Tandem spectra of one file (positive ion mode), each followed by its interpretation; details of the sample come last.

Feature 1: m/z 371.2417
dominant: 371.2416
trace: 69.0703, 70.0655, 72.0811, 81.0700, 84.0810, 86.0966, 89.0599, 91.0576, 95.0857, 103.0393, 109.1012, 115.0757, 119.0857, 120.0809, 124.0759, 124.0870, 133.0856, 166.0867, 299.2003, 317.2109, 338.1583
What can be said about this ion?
Mass differences fit 3 H2O to 317.2109. Low-mass fragments fit 120.0809 C8H10N+, 119.0857 C9H11+, 115.0757 C6H11O2+, 109.1012 C8H13+, 103.0393 C4H7O3+, 95.0857 C7H11+, 89.0599 C4H9O2+, 86.0966 C5H12N+, 84.0810 C5H10N+, 81.0700 C6H9+, 72.0811 C4H10N+, 70.0655 C4H8N+, 69.0703 C5H9+. RT 178 s.

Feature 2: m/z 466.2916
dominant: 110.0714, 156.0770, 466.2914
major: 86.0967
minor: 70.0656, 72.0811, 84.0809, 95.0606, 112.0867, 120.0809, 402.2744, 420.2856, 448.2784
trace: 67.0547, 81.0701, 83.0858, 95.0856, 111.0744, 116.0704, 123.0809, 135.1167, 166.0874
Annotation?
Best ion formula, uncertain: C24H40N3O6+. RT 179 s.
Assigned peaks: 466.2914 precursor | 420.2856 C23H38N3O4+ (loss of CH2O2) | 402.2744 C23H36N3O3+ (loss of CH2O2 + H2O) | 156.0770 C6H10N3O2+ | 120.0809 C8H10N+ | 116.0704 C5H10NO2+ | 112.0867 C5H10N3+ | 110.0714 C5H8N3+ | 95.0856 C7H11+ | 95.0606 C5H7N2+ | 86.0967 C5H12N+ | 84.0809 C5H10N+ | 72.0811 C4H10N+ | 70.0656 C4H8N+ | 67.0547 C5H7+

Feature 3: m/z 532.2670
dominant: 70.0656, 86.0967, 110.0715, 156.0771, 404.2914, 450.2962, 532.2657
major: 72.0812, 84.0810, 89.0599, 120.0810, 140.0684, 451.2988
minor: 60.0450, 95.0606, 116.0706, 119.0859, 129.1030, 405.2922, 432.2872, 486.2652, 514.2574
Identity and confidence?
Candidate ion formulas, none certain: C28H42N3O3S2+, score 0.57. The first would be C28H41N3O3S2 as [M+H]+. If C28H42N3O3S2+: peaks explained: 514.2574 C28H40N3O2S2+, 450.2962 C28H40N3S+, 404.2914 C23H38N3O3+, 156.0771 C6H10N3O2+, 129.1030 C6H13N2O+, 120.0810 C8H10N+, 119.0859 C9H11+, 116.0706 C5H10NO2+, 110.0715 C5H8N3+, 95.0606 C5H7N2+, 86.0967 C5H12N+, 84.0810 C5H10N+, 72.0812 C4H10N+, 70.0656 C4H8N+, 60.0450 C2H6NO+. Mass differences fit H2O to 514.2574. RT 183 s.

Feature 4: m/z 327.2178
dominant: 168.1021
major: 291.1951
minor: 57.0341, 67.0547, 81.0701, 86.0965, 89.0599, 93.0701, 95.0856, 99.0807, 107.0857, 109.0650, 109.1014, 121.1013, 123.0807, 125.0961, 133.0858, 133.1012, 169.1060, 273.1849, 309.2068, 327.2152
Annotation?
Likely formula C18H30O5 ([M+H]+, ion C18H31O5+). A better scan would help confirm this. RT 185 s.
Assigned peaks: 327.2152 precursor | 309.2068 C18H29O4+ (loss of H2O) | 291.1951 C18H27O3+ (loss of 2 H2O) | 273.1849 C18H25O2+ (loss of 3 H2O) | 133.1012 C10H13+ | 125.0961 C8H13O+ | 123.0807 C8H11O+ | 121.1013 C9H13+ | 109.1014 C8H13+ | 109.0650 C7H9O+ | 107.0857 C8H11+ | 99.0807 C6H11O+ | 95.0856 C7H11+ | 93.0701 C7H9+ | 81.0701 C6H9+ | 67.0547 C5H7+ | 57.0341 C3H5O+

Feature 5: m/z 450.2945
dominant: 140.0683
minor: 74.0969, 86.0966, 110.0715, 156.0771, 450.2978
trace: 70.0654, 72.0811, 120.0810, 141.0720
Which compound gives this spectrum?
Best ion formula, uncertain: C24H40N3O5+. A better scan would help confirm this. Some main peaks are unassigned, so the spectrum may be mixed. RT 186 s.

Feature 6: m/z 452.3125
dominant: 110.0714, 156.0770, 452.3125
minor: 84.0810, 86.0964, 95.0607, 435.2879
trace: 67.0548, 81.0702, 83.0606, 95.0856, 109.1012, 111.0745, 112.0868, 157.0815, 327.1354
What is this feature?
Likely formula C24H41N3O5 ([M+H]+, ion C24H42N3O5+). A better scan would help confirm this. RT 193 s.
Assigned peaks: 452.3125 precursor | 435.2879 C24H39N2O5+ (loss of NH3) | 156.0770 C6H10N3O2+ | 110.0714 C5H8N3+ | 95.0607 C5H7N2+ | 86.0964 C5H12N+ | 84.0810 C5H10N+

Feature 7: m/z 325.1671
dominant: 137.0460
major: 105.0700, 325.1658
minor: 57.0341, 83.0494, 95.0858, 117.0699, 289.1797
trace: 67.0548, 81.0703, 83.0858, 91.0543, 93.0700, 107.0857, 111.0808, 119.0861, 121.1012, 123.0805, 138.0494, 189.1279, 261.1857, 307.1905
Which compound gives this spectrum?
Likely formula C18H20N4O2 ([M+H]+, ion C18H21N4O2+). RT 207 s.
Assigned peaks: 325.1658 precursor | 137.0460 C5H5N4O+ | 117.0699 C9H9+ | 105.0700 C8H9+ | 95.0858 C7H11+ | 83.0494 C5H7O+ | 81.0703 C6H9+ | 57.0341 C3H5O+

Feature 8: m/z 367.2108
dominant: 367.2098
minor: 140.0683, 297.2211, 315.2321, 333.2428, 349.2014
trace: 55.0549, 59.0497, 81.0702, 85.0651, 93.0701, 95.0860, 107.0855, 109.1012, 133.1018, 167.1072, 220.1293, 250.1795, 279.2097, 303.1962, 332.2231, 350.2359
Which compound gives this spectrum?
Best ion formula, uncertain: C18H32NaO6+. A better scan would help confirm this. RT 211 s.

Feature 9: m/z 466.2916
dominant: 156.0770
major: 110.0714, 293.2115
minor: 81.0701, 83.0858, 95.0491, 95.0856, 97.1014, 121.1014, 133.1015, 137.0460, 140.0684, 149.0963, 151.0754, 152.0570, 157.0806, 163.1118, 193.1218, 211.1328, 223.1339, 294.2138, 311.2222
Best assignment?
Best ion formula, uncertain: C24H40N3O6+. RT 215 s.
Assigned peaks: 311.2222 C18H31O4+ | 293.2115 C18H29O3+ | 223.1339 C13H19O3+ | 211.1328 C12H19O3+ | 193.1218 C12H17O2+ | 163.1118 C11H15O+ | 156.0770 C6H10N3O2+ | 151.0754 C9H11O2+ | 149.0963 C10H13O+ | 133.1015 C10H13+ | 121.1014 C9H13+ | 110.0714 C5H8N3+ | 97.1014 C7H13+ | 95.0856 C7H11+ | 95.0491 C6H7O+ | 83.0858 C6H11+ | 81.0701 C6H9+

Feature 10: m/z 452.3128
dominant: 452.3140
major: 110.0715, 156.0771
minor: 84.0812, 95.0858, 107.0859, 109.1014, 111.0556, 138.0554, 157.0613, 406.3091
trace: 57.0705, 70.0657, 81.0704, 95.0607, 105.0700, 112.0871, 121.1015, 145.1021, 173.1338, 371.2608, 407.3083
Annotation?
Likely formula C24H41N3O5 ([M+H]+, ion C24H42N3O5+). RT 219 s.
Assigned peaks: 452.3140 precursor | 406.3091 C23H40N3O3+ (loss of CH2O2) | 173.1338 C13H17+ | 157.0613 C6H9N2O3+ | 156.0771 C6H10N3O2+ | 145.1021 C11H13+ | 138.0554 C7H8NO2+ | 121.1015 C9H13+ | 112.0871 C5H10N3+ | 111.0556 C5H7N2O+ | 110.0715 C5H8N3+ | 109.1014 C8H13+ | 107.0859 C8H11+ | 105.0700 C8H9+ | 95.0858 C7H11+ | 95.0607 C5H7N2+ | 84.0812 C5H10N+ | 81.0704 C6H9+ | 70.0657 C4H8N+ | 57.0705 C4H9+
Chance of each structure for C24H41N3O5 [M+H]+: O=C(O)CCCCCCCCCCCCCCCCC(=O)NC(Cc1cnc[nH]1)C(=O)O (in silico): 10% | none of these: 90%

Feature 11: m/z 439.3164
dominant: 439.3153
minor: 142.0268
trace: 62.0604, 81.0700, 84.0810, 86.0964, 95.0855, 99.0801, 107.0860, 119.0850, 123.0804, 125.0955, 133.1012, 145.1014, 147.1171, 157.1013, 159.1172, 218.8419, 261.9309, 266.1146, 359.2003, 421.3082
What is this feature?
Best ion formula, uncertain: C24H43N2O5+. Another ion of the same compound would help confirm this. RT 220 s.
Assigned peaks: 439.3153 precursor | 421.3082 C24H41N2O4+ (loss of H2O) | 159.1172 C12H15+ | 157.1013 C12H13+ | 147.1171 C11H15+ | 145.1014 C11H13+ | 142.0268 C6H6O4+• | 133.1012 C10H13+ | 125.0955 C8H13O+ | 123.0804 C8H11O+ | 119.0850 C9H11+ | 107.0860 C8H11+ | 99.0801 C6H11O+ | 95.0855 C7H11+ | 86.0964 C5H12N+ | 84.0810 C5H10N+ | 81.0700 C6H9+ | 62.0604 C2H8NO+

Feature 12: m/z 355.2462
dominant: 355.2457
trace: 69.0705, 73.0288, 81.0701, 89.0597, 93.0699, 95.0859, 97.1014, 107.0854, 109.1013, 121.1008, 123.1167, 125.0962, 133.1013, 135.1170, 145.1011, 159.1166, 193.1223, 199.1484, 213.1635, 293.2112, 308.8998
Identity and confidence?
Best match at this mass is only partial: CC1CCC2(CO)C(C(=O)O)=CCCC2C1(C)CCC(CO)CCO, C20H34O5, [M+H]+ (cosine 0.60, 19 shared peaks). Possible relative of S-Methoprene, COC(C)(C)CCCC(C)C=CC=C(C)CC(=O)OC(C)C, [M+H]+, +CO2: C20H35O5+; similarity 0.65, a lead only. Candidate ion formulas, none certain: C20H35O5+, score 0.17. Low-mass fragments fit 159.1166 C12H15+, 145.1011 C11H13+, 135.1170 C10H15+, 133.1013 C10H13+, 123.1167 C9H15+, 121.1008 C9H13+, 109.1013 C8H13+, 107.0854 C8H11+, 97.1014 C7H13+, 95.0859 C7H11+, 93.0699 C7H9+, 89.0597 C4H9O2+, 81.0701 C6H9+, 73.0288 C3H5O2+, 69.0705 C5H9+. RT 220 s.

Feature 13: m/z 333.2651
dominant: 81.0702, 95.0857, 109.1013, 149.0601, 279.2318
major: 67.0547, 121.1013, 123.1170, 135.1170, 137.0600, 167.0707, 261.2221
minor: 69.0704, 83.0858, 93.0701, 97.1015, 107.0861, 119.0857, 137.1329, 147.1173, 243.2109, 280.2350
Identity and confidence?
Tentatively 9,10,11-trihydroxyoctadecanoic acid, CCCCCCCC(O)C(O)C(O)CCCCCCCC(=O)O or a related isomer (C18H36O5, [M+H]+). Class: Fatty Acyls. RT 221 s.
Assigned peaks: 279.2318 C18H31O2+ (loss of 3 H2O) | 261.2221 C18H29O+ (loss of H8O4) | 243.2109 C18H27+ (loss of H10O5) | 147.1173 C11H15+ | 137.1329 C10H17+ | 137.0600 C8H9O2+ | 135.1170 C10H15+ | 123.1170 C9H15+ | 121.1013 C9H13+ | 119.0857 C9H11+ | 109.1013 C8H13+ | 107.0861 C8H11+ | 97.1015 C7H13+ | 95.0857 C7H11+ | 93.0701 C7H9+ | 83.0858 C6H11+ | 81.0702 C6H9+ | 69.0704 C5H9+ | 67.0547 C5H7+
Chance of each structure for C18H36O5 [M+H]+: 9,10,11-trihydroxyoctadecanoic acid, CCCCCCCC(O)C(O)C(O)CCCCCCCC(=O)O: 12% | Isophloionolic acid, O=C(O)CCCCCCCC(O)C(O)CCCCCCCCO: 5% | 9,10,12-trihydroxyoctadecanoic acid, CCCCCCC(O)CC(O)C(O)CCCCCCCC(=O)O: 3% | none of these: 80%

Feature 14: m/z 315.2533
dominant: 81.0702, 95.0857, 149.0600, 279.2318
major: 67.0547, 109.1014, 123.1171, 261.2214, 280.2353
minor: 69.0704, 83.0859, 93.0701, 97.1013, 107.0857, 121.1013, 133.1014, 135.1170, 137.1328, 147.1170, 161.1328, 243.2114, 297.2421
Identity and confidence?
Tentatively the lipid FA 18:1;O2 (C18H34O4, [M+H]+). RT 226 s.
Assigned peaks: 297.2421 C18H33O3+ (loss of H2O) | 279.2318 C18H31O2+ (loss of 2 H2O) | 261.2214 C18H29O+ (loss of 3 H2O) | 243.2114 C18H27+ (loss of H8O4) | 161.1328 C12H17+ | 147.1170 C11H15+ | 137.1328 C10H17+ | 135.1170 C10H15+ | 133.1014 C10H13+ | 123.1171 C9H15+ | 121.1013 C9H13+ | 109.1014 C8H13+ | 107.0857 C8H11+ | 97.1013 C7H13+ | 95.0857 C7H11+ | 93.0701 C7H9+ | 83.0859 C6H11+ | 81.0702 C6H9+ | 69.0704 C5H9+ | 67.0547 C5H7+

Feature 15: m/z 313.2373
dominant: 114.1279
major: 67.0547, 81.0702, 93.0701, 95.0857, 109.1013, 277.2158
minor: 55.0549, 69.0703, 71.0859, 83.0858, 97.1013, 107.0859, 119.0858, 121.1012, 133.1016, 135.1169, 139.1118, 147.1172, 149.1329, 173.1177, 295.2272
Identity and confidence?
Likely formula C18H32O4 ([M+H]+, ion C18H33O4+). RT 230 s.
Assigned peaks: 295.2272 C18H31O3+ (loss of H2O) | 277.2158 C18H29O2+ (loss of 2 H2O) | 173.1177 C9H17O3+ | 149.1329 C11H17+ | 147.1172 C11H15+ | 139.1118 C9H15O+ | 135.1169 C10H15+ | 133.1016 C10H13+ | 121.1012 C9H13+ | 119.0858 C9H11+ | 109.1013 C8H13+ | 107.0859 C8H11+ | 97.1013 C7H13+ | 95.0857 C7H11+ | 93.0701 C7H9+ | 83.0858 C6H11+ | 81.0702 C6H9+ | 71.0859 C5H11+ | 69.0703 C5H9+ | 67.0547 C5H7+ | 55.0549 C4H7+

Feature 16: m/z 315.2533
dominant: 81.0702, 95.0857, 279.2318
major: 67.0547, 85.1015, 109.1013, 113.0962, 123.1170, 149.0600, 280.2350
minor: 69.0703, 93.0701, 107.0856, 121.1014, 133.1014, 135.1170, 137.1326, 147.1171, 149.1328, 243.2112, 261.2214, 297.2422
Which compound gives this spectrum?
Likely formula C18H34O4 ([M+H]+, ion C18H35O4+). RT 240 s.
Assigned peaks: 297.2422 C18H33O3+ (loss of H2O) | 279.2318 C18H31O2+ (loss of 2 H2O) | 261.2214 C18H29O+ (loss of 3 H2O) | 243.2112 C18H27+ (loss of H8O4) | 149.1328 C11H17+ | 147.1171 C11H15+ | 137.1326 C10H17+ | 135.1170 C10H15+ | 133.1014 C10H13+ | 123.1170 C9H15+ | 121.1014 C9H13+ | 113.0962 C7H13O+ | 109.1013 C8H13+ | 107.0856 C8H11+ | 95.0857 C7H11+ | 93.0701 C7H9+ | 85.1015 C6H13+ | 81.0702 C6H9+ | 69.0703 C5H9+ | 67.0547 C5H7+

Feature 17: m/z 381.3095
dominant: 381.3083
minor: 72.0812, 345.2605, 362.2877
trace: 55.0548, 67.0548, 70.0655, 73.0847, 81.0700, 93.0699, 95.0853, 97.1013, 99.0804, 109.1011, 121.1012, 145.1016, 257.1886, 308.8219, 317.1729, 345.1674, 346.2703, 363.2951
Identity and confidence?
Low-mass fragments fit 145.1016 C11H13+, 121.1012 C9H13+, 109.1011 C8H13+, 97.1013 C7H13+, 95.0853 C7H11+, 93.0699 C7H9+, 81.0700 C6H9+, 72.0812 C4H10N+, 70.0655 C4H8N+, 67.0548 C5H7+, 55.0548 C4H7+. RT 241 s.

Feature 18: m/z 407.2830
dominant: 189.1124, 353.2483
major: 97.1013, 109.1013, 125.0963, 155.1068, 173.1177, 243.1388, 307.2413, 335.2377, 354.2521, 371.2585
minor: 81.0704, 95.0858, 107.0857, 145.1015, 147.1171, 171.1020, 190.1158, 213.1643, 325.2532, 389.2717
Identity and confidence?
Mass differences fit H2O to 389.2717. Low-mass fragments fit 147.1171 C11H15+, 145.1015 C11H13+, 109.1013 C8H13+, 107.0857 C8H11+, 97.1013 C7H13+, 95.0858 C7H11+, 81.0704 C6H9+. RT 242 s.

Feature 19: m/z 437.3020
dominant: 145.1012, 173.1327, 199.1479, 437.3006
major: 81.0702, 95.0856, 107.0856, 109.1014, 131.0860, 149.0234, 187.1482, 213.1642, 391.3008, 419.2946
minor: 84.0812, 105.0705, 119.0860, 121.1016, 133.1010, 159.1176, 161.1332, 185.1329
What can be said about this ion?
Likely formula C24H40N2O5 ([M+H]+, ion C24H41N2O5+). A better scan would help confirm this. RT 243 s.
Assigned peaks: 437.3006 precursor | 213.1642 C16H21+ | 199.1479 C15H19+ | 187.1482 C14H19+ | 185.1329 C14H17+ | 173.1327 C13H17+ | 161.1332 C12H17+ | 159.1176 C12H15+ | 149.0234 C8H5O3+ | 145.1012 C11H13+ | 133.1010 C10H13+ | 131.0860 C10H11+ | 121.1016 C9H13+ | 119.0860 C9H11+ | 109.1014 C8H13+ | 107.0856 C8H11+ | 105.0705 C8H9+ | 95.0856 C7H11+ | 84.0812 C5H10N+ | 81.0702 C6H9+

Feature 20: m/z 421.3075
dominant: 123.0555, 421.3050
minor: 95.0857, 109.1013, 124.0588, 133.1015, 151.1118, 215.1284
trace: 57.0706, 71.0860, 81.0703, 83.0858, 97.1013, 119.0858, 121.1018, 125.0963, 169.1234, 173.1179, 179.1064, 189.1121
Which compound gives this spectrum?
Best ion formula, uncertain: C24H41N2O4+. RT 245 s.
Assigned peaks: 421.3050 precursor | 215.1284 C11H19O4+ | 173.1179 C9H17O3+ | 151.1118 C10H15O+ | 133.1015 C10H13+ | 123.0555 C6H7N2O+ | 109.1013 C8H13+ | 95.0857 C7H11+ | 71.0860 C5H11+

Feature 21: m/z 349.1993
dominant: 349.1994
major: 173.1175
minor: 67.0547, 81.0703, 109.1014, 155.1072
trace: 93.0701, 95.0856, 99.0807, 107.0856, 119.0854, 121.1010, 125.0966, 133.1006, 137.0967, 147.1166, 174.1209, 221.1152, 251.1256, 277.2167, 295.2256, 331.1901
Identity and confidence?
Best ion formula, uncertain: C18H30NaO5+. RT 245 s.
Assigned peaks: 349.1994 precursor | 331.1901 C18H28NaO4+ (loss of H2O) | 251.1256 C12H20NaO4+ (loss of C6H10O) | 221.1152 C11H18NaO3+ | 173.1175 C9H17O3+ | 155.1072 C9H15O2+ | 137.0967 C9H13O+ | 125.0966 C8H13O+ | 121.1010 C9H13+ | 119.0854 C9H11+ | 109.1014 C8H13+ | 107.0856 C8H11+ | 95.0856 C7H11+ | 93.0701 C7H9+ | 81.0703 C6H9+ | 67.0547 C5H7+

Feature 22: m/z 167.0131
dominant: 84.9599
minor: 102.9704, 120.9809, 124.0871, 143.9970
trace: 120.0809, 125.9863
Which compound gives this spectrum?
Probably not a sample metabolite as such: calcium adduct ion, CaC5H7N2O2+. RT 260 s.

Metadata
Organism: Mus musculus
Instrument: Q Exactive
Strain: C57BL/6N
Material: feces
Method: C18 UHPLC, Q Exactive, positive mode
Project: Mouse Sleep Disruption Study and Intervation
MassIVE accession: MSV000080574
